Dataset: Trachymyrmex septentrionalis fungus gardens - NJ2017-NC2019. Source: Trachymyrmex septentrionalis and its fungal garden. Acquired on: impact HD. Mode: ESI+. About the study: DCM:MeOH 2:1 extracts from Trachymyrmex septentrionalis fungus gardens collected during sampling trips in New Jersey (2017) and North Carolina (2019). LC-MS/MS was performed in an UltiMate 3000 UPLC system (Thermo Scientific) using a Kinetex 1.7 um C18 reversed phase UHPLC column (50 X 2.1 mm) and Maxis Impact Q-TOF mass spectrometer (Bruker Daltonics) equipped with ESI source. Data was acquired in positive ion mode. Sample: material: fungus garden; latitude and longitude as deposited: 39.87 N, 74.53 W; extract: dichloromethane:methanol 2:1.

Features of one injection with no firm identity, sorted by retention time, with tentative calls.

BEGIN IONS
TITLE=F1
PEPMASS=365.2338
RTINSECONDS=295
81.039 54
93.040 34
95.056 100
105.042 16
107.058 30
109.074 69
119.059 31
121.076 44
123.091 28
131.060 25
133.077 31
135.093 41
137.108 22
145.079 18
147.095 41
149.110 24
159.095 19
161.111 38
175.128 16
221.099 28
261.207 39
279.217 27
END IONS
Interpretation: Fragments with one fitting formula: 131.060 C8H7N2+, 123.091 C7H11N2+, 121.076 C7H9N2+.

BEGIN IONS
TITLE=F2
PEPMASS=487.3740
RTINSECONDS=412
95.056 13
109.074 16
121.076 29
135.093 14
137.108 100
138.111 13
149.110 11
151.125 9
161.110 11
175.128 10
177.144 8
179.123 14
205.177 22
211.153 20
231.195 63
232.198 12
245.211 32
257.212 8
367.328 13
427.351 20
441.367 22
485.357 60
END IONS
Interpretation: Neutral losses: CH2O2 to 441.367, C2H4O2 to 427.351. Fragments with one fitting formula: 121.076 C7H9N2+.

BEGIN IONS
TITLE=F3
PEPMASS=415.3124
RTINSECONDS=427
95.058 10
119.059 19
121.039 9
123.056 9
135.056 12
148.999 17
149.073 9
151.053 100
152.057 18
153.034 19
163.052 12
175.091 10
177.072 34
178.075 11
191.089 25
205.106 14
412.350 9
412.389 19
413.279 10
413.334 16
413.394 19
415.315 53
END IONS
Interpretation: Fragments with one fitting formula: 121.039 C6H5N2O+.

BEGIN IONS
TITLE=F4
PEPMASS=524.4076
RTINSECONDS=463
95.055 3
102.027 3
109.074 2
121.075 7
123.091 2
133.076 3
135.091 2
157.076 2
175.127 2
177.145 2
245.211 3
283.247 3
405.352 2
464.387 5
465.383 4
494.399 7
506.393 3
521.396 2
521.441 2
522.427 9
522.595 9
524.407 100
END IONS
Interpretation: Fragments with one fitting formula: 157.076 C10H9N2+, 135.091 C8H11N2+, 123.091 C7H11N2+.
